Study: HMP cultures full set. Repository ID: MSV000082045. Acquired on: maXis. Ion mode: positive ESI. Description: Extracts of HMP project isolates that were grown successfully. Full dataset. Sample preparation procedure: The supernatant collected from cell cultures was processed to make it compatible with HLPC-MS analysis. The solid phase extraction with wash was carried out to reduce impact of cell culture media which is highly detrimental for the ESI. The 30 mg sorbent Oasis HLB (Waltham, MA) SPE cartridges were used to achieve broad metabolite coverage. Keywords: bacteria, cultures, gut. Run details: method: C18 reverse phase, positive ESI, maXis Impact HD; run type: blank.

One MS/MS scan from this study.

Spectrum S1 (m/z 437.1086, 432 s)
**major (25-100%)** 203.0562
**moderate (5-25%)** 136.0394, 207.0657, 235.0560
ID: Formula candidates: C21H17N4O7+ (80% of fragment height).
